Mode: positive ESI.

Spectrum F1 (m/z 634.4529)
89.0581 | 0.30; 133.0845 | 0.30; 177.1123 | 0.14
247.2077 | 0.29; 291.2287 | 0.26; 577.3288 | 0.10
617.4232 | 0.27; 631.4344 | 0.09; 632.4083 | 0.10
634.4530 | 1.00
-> Ion formula C33H64NO10+; adduct and structure open. This scan alone may not settle the call. Elutes at 6.4 min.

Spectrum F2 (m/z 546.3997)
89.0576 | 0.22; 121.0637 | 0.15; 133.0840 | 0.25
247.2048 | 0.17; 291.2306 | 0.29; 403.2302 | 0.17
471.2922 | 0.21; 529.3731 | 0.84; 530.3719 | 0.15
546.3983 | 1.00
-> Tentatively CCCCCCCCCc1ccc(OCCOCCOCCOCCOCCOCCOCCO)cc1 or a related isomer (C29H52O8, [M+NH4]+). Elutes at 6.4 min.
Assigned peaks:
121.0637 C8H9O+
247.2048 C17H27O+
291.2306 C19H31O2+
403.2302 C20H35O8+
529.3731 C29H53O8+ (loss of NH3)
546.3983 C29H56NO8+ (precursor)
Possible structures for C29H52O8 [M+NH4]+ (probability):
CCCCCCC(C)(C)c1ccc(OCCOCCOCCOCCOCCOCCOCCO)cc1: 0.21
CCCCCCCCCc1ccc(OCCOCCOCCOCCOCCOCCOCCO)cc1: 0.12
not listed: 0.67

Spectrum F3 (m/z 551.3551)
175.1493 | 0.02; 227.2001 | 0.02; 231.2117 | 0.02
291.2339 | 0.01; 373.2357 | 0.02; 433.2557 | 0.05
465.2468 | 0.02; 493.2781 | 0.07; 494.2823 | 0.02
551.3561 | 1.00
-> Tentative composition C29H52NaO8+. This ion alone may not settle the call. Elutes at 6.4 min.
Assigned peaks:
227.2001 C14H27O2+
231.2117 C17H27+
373.2357 C21H34NaO4+
433.2557 C23H38NaO6+
465.2468 C23H38NaO8+ (loss of C6H14)
493.2781 C25H42NaO8+ (loss of C4H10)
551.3561 C29H52NaO8+ (precursor)

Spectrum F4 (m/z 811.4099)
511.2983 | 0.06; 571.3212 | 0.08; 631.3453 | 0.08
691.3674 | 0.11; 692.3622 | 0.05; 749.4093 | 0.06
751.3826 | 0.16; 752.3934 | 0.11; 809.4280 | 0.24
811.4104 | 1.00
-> Tentative composition C41H63O16+. This scan alone may not settle the call. Elutes at 6.4 min.

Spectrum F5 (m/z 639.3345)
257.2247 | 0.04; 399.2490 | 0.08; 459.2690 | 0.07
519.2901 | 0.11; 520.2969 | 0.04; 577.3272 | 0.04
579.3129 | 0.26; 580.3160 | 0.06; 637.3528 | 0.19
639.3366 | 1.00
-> Tentative composition C31H52NaO12+. This scan alone may not settle the call. Elutes at 6.5 min.
Assigned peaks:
399.2490 C23H36NaO4+
459.2690 C25H40NaO6+
519.2901 C27H44NaO8+
520.2969 C27H45NaO8+•
579.3129 C29H48NaO10+ (loss of C2H4O2)
639.3366 C31H52NaO12+ (precursor)

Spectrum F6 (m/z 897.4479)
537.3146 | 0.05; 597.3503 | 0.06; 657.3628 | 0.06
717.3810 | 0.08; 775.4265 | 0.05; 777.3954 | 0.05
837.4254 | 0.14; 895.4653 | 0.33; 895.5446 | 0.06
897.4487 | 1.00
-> Tentative composition C43H70NaO18+. This scan alone may not settle the call. Elutes at 6.5 min.

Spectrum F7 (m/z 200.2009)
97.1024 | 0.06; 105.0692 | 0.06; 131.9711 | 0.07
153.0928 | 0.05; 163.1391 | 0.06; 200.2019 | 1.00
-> Tentative composition C12H26NO+. Elutes at 6.5 min.

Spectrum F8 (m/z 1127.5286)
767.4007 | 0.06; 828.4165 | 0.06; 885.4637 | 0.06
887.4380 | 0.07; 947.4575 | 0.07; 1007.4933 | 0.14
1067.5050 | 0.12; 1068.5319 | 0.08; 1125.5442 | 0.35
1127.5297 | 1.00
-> Precursor loses C2H4O2 to 1067.5050. Elutes at 6.5 min.

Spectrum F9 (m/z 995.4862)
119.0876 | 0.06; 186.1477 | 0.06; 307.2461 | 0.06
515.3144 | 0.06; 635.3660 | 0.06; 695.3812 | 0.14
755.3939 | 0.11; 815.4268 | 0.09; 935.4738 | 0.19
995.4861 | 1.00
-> Tentative composition C48H76NaO20+. This scan alone may not settle the call. Elutes at 6.5 min.
Assigned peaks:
307.2461 C16H35O5+
635.3660 C31H55O13+
995.4861 C48H76NaO20+ (precursor)

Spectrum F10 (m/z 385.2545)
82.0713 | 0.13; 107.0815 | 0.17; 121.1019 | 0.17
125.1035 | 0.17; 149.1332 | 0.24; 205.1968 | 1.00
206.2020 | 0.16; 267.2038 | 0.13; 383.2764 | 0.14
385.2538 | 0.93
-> Fragments with one fitting formula: 149.1332 C11H17+, 121.1019 C9H13+. Elutes at 6.5 min.

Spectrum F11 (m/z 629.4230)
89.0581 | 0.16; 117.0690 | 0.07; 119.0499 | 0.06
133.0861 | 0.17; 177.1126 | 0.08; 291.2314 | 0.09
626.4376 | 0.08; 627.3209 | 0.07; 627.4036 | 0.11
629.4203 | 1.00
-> Tentative composition C34H61O10+. This scan alone may not settle the call. Elutes at 6.5 min.

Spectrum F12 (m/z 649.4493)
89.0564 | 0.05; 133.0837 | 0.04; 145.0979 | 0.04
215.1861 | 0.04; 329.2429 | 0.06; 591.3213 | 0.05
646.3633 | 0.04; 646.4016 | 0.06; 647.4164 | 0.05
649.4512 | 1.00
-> Tentative composition C32H66NaO11+. This scan alone may not settle the call. Elutes at 6.5 min.

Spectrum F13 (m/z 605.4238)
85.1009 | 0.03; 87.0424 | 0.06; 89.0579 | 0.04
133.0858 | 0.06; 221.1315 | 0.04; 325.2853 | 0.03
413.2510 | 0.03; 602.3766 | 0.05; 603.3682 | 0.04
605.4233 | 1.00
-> Tentative composition C30H62NaO10+. This scan alone may not settle the call. Elutes at 6.5 min.

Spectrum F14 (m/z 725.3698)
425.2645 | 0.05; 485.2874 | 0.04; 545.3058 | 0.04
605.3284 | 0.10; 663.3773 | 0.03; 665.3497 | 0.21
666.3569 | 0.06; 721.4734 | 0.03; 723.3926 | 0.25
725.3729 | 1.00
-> Tentative composition C35H58NaO14+. This scan alone may not settle the call. Elutes at 6.5 min.
Assigned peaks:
425.2645 C25H38NaO4+
485.2874 C27H42NaO6+
545.3058 C29H46NaO8+
665.3497 C33H54NaO12+ (loss of C2H4O2)
725.3729 C35H58NaO14+ (precursor)

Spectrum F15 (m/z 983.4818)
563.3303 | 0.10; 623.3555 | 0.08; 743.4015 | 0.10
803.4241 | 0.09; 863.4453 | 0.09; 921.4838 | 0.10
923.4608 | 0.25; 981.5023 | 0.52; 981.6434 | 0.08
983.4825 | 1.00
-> Tentative composition C47H76NaO20+. This scan alone may not settle the call. Elutes at 6.5 min.
Assigned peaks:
563.3303 C33H48NaO6+
623.3555 C35H52NaO8+
863.4453 C45H67O16+
921.4838 C46H74NaO17+ (loss of CH2O3)
983.4825 C47H76NaO20+ (precursor)

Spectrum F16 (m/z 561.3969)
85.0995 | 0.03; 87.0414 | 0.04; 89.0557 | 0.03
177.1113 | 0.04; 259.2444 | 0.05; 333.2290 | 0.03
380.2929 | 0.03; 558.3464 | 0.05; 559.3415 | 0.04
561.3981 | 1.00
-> Tentative composition C28H58NaO9+. This scan alone may not settle the call. Elutes at 6.5 min.

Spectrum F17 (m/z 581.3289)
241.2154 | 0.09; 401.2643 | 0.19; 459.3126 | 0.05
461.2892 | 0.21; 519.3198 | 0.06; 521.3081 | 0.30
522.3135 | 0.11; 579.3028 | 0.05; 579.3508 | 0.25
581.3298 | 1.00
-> Tentative composition C31H49O10+. This scan alone may not settle the call. Elutes at 6.6 min.

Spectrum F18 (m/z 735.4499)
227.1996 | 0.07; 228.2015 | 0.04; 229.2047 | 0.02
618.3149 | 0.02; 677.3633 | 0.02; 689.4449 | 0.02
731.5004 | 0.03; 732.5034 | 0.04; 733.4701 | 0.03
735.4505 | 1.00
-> Tentative composition C35H68NaO14+. This ion alone may not settle the call. Elutes at 6.6 min.

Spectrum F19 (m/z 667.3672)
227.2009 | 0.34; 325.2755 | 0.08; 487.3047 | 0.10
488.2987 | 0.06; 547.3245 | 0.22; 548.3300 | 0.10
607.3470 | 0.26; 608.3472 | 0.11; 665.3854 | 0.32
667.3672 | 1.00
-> Precursor loses C2H4O2 to 607.3470, C6H12O6 to 487.3047. Elutes at 6.6 min.

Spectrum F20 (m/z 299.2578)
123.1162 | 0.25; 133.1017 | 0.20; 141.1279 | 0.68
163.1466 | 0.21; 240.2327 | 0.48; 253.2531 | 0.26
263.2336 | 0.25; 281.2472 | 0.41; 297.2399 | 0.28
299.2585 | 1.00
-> Ion C18H35O3+, likely [M+H]+ of C18H34O3; structure open. Elutes at 6.6 min.

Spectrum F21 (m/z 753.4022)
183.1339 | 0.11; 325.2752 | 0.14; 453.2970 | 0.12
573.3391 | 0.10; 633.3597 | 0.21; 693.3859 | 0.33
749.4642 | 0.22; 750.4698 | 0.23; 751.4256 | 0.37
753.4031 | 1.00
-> Precursor loses C6H12O6 to 573.3391. Elutes at 6.6 min.

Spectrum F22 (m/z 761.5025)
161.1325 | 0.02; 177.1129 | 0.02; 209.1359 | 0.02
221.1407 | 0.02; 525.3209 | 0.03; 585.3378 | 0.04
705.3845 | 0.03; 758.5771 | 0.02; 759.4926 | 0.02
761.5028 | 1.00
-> Tentative composition C40H73O13+. This scan alone may not settle the call. Elutes at 6.6 min.

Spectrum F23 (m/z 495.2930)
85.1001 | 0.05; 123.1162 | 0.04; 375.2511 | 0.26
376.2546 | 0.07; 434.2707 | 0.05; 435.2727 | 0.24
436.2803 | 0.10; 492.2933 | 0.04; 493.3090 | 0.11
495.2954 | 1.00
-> Tentative composition C25H44NaO8+. Elutes at 6.7 min.
Assigned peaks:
85.1001 C6H13+
123.1162 C9H15+
495.2954 C25H44NaO8+ (precursor)

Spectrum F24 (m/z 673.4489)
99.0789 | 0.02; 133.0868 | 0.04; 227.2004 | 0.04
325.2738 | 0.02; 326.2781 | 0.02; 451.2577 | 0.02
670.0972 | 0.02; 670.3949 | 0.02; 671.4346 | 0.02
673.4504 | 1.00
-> Tentative composition C36H65O11+. This scan alone may not settle the call. Elutes at 6.7 min.

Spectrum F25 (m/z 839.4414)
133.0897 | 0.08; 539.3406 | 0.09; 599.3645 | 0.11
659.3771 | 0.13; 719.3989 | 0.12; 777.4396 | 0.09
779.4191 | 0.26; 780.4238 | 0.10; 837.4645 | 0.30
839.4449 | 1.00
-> Precursor loses C2H4O2 to 779.4191, C6H12O6 to 659.3771. Elutes at 6.7 min.

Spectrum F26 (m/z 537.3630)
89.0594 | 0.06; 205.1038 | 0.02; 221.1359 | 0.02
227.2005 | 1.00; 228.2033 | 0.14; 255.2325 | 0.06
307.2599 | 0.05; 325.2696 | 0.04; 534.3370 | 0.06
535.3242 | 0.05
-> Ion C27H53O10+, likely [M+H]+ of C27H52O10; structure open. Elutes at 6.7 min.
Assigned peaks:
89.0594 C4H9O2+
227.2005 C14H27O2+
255.2325 C16H31O2+
Possible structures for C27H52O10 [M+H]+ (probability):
CCCCCCCCCCCC(=O)OCCOCCOCCOCCOCCOCCOCCC(=O)O: 0.24
CCCCCCCCCCCC(=O)OCCOCCOCCOCCOCCOCCOCC(=O)OC: 0.14
CCCCCCCCCCCC(=O)OCCOCCC(OCCO)C1OCC(OCCO)C1OCCO: 0.03
not listed: 0.59

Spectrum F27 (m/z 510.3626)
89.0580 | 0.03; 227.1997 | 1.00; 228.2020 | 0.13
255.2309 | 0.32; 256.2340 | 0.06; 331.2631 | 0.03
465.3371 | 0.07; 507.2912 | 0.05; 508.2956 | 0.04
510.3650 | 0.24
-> Tentative composition C25H52NO9+. Elutes at 6.7 min.
Assigned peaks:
227.1997 C14H27O2+
255.2309 C16H31O2+
510.3650 C25H52NO9+ (precursor)
Possible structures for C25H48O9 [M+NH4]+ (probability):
CCCCCCCCCCCC(=O)OCCOCCOCCOCCOCCOCC(=O)OC: 0.42
CCCCCCCCCCCC(=O)OCCOCCOCCOCCOCCOCCC(=O)O: 0.12
not listed: 0.46

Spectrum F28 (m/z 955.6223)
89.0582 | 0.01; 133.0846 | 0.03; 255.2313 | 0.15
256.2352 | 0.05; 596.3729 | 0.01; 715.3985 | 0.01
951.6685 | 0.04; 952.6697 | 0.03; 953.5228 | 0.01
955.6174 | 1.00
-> Tentatively CCCCCCCCCCCCCC(=O)OCCOCCOCCOCCOCCOCCOCCOCCOCCOCCOCCOCCOCCOCCOCCOCCO or a related isomer (C46H92O18, [M+Na]+). This ion alone may not settle the call. Elutes at 6.7 min.
Assigned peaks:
133.0846 C6H13O3+
255.2313 C16H31O2+
955.6174 C46H92NaO18+ (precursor)

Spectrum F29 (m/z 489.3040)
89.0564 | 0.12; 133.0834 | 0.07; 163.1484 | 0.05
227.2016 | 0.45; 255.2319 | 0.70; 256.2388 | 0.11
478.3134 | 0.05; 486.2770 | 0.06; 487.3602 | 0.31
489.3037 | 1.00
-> Tentative composition C25H45O9+. This spectrum alone may not be enough to confirm it. Elutes at 6.7 min.

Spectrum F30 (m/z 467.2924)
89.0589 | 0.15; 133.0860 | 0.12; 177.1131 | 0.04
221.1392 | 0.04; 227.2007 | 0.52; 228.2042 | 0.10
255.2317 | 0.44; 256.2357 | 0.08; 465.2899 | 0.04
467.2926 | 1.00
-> [M+Na]+ of C31H40O2; best candidate, uncertain: Menaquinone-4, CC(C)=CCCC(C)=CCCC(C)=CCCC(C)=CCC1=C(C)C(=O)c2ccccc2C1=O. This scan alone may not settle the call. Elutes at 6.7 min.
Assigned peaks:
227.2007 C14H27O2+
255.2317 C16H31O2+
467.2926 C31H40NaO2+ (precursor)
Possible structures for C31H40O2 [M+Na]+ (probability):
Menaquinone-4, CC(C)=CCCC(C)=CCCC(C)=CCCC(C)=CCC1=C(C)C(=O)c2ccccc2C1=O: 0.52
not listed: 0.48

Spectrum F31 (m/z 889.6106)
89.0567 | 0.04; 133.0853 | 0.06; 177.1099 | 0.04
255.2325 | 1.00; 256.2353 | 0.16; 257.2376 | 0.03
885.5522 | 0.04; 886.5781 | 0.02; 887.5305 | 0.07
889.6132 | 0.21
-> Tentative composition C62H81O4+. This ion alone may not settle the call. Elutes at 6.8 min.
Assigned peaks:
255.2325 C16H31O2+
889.6132 C62H81O4+ (precursor)

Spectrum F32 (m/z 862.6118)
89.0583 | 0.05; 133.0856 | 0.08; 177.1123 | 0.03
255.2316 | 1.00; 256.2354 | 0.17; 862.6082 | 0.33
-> [M+NH4]+ of C42H84O16; probably CCCCCCCCCCCCCC(=O)OCCOCCOCCOCCOCCOCCOCCOCCOCCOCCOCCOCCOCCOCCO or a near isomer. Likely class: Fatty Acyls. Elutes at 6.8 min.
Assigned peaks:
133.0856 C6H13O3+
255.2316 C16H31O2+
862.6082 C42H88NO16+ (precursor)
Possible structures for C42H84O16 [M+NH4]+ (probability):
CCCCCCCCCCCCCC(=O)OCCOCCOCCOCCOCCOCCOCCOCCOCCOCCOCCOCCOCCOCCO: 0.78
not listed: 0.22

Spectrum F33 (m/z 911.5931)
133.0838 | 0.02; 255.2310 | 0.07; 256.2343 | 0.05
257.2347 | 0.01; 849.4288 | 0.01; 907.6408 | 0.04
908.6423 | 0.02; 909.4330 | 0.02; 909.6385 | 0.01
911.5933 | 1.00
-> [M+Na]+ of C44H88O17; probably CCCCCCCCCCCCCC(=O)OCCOCCOCCOCCOCCOCCOCCOCCOCCOCCOCCOCCOCCOCCOCCO or a near isomer. Elutes at 6.8 min.

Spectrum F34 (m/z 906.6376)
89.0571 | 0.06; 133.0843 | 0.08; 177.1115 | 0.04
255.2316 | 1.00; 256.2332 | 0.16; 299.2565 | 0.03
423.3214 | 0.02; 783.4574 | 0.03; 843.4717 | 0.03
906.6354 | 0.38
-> Tentatively Menaquinone-4, CC(C)=CCCC(C)=CCCC(C)=CCCC(C)=CCC1=C(C)C(=O)c2ccccc2C1=O or a related isomer (C31H40O2, [2M+NH4]+). This ion alone may not settle the call. Elutes at 6.8 min.
Assigned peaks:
255.2316 C16H31O2+
906.6354 C62H84NO4+ (precursor)

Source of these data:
Organism: Homo sapiens
Acquired on: maXis
Study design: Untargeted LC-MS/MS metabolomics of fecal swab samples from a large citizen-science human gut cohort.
Material: feces
Clinical group: healthy
Extract: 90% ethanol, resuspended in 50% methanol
Title: AmericanGut3K dataset
Keywords: Fecal
